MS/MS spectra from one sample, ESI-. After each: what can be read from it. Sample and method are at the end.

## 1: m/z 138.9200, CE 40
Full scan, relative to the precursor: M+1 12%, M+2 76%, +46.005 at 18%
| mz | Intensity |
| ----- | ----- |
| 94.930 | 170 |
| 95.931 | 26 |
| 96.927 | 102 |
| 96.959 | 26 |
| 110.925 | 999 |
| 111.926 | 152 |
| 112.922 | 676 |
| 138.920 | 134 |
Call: Reads as inorganic or metal-containing ion. Confidence 0.80. RT 4.3 min.

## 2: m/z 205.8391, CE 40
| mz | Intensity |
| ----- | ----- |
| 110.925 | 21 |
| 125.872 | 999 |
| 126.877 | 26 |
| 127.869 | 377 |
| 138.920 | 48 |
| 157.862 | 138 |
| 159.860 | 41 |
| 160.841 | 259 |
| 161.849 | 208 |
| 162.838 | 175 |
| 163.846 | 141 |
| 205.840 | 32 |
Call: Reads as inorganic or metal-containing ion. Confidence 0.80. RT 4.3 min.

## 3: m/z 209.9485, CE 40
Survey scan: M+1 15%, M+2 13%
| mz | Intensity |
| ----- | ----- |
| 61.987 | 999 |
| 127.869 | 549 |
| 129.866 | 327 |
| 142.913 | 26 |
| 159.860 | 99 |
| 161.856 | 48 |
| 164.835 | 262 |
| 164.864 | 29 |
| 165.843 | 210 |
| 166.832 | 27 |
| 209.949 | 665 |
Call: Reads as inorganic or metal-containing ion. Confidence 0.80. RT 4.3 min.

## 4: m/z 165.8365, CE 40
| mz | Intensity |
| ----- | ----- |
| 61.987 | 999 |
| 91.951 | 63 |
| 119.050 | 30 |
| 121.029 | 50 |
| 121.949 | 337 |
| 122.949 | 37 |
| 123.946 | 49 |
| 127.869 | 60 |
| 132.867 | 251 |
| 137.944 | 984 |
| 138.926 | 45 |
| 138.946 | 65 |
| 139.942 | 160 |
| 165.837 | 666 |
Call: Reads as inorganic or metal-containing ion. Confidence 0.80. The spectrum may be mixed. RT 4.3 min.

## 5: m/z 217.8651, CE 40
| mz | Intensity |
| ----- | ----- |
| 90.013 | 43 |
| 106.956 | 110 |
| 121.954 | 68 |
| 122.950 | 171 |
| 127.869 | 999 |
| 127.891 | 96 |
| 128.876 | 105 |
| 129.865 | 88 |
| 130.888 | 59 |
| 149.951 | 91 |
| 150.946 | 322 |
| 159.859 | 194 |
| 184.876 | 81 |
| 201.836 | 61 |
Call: Reads as inorganic or metal-containing ion. Confidence 0.80. RT 4.3 min.

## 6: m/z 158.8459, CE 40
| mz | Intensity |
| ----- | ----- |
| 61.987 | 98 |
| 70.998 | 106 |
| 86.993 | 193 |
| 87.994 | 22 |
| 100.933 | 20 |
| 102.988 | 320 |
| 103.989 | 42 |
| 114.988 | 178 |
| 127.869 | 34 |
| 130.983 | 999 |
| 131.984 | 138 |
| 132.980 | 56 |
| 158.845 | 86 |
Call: Reads as inorganic or metal-containing ion. A better scan would help confirm this. Confidence 0.78. The spectrum may be mixed. RT 4.3 min.

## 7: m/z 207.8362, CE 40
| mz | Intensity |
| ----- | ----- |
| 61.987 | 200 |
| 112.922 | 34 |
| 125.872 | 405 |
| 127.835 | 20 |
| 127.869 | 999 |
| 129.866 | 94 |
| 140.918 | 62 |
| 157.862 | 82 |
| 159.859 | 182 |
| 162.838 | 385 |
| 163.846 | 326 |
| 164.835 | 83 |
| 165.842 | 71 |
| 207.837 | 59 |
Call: Reads as inorganic or metal-containing ion. Confidence 0.80. RT 4.3 min.

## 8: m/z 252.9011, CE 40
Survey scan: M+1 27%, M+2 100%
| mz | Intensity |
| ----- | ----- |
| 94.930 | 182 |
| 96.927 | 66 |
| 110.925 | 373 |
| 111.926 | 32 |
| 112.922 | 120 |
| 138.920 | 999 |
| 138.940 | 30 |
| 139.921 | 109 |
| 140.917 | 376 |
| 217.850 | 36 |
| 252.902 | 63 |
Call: Reads as inorganic or metal-containing ion. Confidence 0.80. RT 4.3 min.

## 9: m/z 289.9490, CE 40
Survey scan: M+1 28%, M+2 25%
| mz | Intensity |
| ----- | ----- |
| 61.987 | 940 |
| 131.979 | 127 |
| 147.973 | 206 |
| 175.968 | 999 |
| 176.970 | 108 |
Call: Reads as inorganic or metal-containing ion. Confidence 0.80. RT 4.3 min.

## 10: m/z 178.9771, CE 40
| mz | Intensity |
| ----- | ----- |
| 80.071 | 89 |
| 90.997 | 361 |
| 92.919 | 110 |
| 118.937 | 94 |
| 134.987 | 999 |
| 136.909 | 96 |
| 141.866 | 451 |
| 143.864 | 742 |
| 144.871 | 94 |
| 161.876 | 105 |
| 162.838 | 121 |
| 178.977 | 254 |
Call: Reads as inorganic or metal-containing ion. Confidence 0.80. RT 4.3 min.

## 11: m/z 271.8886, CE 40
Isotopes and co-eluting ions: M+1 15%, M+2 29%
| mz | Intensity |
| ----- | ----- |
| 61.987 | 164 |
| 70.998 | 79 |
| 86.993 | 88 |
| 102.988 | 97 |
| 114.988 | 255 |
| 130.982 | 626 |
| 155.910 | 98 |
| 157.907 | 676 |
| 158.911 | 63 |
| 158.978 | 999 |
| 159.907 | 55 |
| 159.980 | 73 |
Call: Reads as inorganic or metal-containing ion. Confidence 0.80. RT 4.3 min.

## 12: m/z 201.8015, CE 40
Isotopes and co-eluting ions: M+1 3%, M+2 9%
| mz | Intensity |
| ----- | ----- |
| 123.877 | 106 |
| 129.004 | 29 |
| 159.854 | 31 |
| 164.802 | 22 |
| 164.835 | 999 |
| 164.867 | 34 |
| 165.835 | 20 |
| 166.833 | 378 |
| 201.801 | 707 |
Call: Reads as inorganic or metal-containing ion. Confidence 0.80. RT 4.3 min.

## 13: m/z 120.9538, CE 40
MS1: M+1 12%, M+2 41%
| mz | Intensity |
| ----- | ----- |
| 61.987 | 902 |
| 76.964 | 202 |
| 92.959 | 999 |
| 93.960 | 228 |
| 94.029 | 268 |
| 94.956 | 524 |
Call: Reads as inorganic or metal-containing ion. Confidence 0.80. RT 4.3 min.

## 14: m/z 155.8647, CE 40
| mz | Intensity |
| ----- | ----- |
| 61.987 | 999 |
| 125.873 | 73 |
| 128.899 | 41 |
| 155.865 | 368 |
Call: Reads as inorganic or metal-containing ion. Confidence 0.80. The spectrum may be mixed. RT 4.3 min.

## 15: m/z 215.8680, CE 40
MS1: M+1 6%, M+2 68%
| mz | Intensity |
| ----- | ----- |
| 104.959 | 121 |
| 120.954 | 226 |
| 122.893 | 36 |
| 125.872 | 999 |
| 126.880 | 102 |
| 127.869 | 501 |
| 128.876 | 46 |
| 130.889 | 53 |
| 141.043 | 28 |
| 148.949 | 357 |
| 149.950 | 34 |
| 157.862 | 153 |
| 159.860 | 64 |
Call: Reads as inorganic or metal-containing ion. Confidence 0.80. RT 4.3 min.

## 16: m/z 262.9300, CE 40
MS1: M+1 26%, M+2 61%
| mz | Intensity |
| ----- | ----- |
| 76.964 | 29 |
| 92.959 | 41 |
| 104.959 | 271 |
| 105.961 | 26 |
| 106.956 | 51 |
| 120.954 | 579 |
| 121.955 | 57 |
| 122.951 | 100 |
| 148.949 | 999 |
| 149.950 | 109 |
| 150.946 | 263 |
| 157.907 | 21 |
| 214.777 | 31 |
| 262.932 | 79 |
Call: Reads as inorganic or metal-containing ion. Confidence 0.80. RT 4.3 min.

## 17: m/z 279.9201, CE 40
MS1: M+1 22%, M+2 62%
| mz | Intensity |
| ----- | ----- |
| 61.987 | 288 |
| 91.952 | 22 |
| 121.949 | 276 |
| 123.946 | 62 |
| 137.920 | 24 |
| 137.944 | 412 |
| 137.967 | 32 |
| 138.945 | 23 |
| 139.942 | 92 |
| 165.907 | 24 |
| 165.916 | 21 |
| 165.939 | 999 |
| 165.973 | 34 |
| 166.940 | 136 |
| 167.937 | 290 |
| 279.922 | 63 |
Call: Reads as inorganic or metal-containing ion. Confidence 0.80. RT 4.3 min.

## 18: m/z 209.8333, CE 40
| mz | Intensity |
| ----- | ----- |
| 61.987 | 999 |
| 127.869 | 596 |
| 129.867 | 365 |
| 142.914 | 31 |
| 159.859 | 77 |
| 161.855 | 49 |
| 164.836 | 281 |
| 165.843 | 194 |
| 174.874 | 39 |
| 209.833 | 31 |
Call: Reads as inorganic or metal-containing ion. Confidence 0.80. The spectrum may be mixed. RT 4.3 min.

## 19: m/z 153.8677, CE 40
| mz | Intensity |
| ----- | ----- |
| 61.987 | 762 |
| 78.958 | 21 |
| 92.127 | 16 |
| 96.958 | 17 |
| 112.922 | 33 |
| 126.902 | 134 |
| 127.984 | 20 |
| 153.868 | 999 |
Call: Reads as inorganic or metal-containing ion. Confidence 0.80. RT 4.3 min.

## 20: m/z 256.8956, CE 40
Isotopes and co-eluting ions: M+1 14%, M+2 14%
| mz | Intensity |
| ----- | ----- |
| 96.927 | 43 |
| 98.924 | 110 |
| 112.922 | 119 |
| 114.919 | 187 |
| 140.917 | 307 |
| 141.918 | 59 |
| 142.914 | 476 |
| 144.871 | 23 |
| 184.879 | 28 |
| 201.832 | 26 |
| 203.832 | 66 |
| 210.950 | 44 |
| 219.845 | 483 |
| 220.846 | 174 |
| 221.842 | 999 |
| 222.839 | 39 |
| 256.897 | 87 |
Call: Reads as inorganic or metal-containing ion. Confidence 0.80. RT 4.3 min.

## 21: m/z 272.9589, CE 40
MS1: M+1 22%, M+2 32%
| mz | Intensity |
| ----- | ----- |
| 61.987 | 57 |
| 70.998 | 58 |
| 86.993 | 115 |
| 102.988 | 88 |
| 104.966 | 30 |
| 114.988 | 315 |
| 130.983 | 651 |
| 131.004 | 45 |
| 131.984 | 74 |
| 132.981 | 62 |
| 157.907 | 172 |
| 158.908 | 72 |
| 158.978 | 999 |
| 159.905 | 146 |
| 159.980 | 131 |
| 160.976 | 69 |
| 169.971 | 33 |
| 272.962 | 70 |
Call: Reads as inorganic or metal-containing ion. Confidence 0.80. RT 4.3 min.

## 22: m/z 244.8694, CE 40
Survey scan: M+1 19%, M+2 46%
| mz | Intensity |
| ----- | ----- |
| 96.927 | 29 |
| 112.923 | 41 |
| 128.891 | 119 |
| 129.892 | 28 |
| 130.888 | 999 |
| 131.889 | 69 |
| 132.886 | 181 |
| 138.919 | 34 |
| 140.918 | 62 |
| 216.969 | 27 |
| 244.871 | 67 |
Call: Reads as inorganic or metal-containing ion. Confidence 0.80. RT 4.3 min.

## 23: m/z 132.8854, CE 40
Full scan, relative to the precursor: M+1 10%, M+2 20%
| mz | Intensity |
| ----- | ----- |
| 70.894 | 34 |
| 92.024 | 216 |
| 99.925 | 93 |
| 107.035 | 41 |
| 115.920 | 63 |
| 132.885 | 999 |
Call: No confident formula. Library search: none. RT 4.3 min.

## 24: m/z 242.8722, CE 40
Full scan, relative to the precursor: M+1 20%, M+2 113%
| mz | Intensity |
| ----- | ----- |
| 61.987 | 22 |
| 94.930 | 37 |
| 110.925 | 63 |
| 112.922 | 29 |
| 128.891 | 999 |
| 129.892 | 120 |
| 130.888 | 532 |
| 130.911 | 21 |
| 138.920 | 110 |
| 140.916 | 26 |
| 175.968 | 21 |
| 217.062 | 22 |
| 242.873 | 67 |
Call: Reads as inorganic or metal-containing ion. Confidence 0.80. RT 4.3 min.

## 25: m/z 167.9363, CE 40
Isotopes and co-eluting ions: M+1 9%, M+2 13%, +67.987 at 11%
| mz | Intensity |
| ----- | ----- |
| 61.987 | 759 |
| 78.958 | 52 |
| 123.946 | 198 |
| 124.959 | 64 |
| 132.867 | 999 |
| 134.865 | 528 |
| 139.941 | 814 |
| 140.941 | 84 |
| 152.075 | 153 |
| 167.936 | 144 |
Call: Reads as inorganic or metal-containing ion. Confidence 0.80. RT 4.3 min.

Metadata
Organism: Homo sapiens
Mass spectrometer: Thermo Q Exactive HF-X Orbitrap
Study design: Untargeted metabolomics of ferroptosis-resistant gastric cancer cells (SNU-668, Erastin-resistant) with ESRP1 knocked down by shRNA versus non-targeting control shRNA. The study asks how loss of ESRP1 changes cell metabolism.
Run details: material: gastric cancer cells; genotype: ESRP1 knockdown (shRNA); method: negative ion mode; strain: SNU-668 Erastin-resistant; treatment: Knockout
Dataset: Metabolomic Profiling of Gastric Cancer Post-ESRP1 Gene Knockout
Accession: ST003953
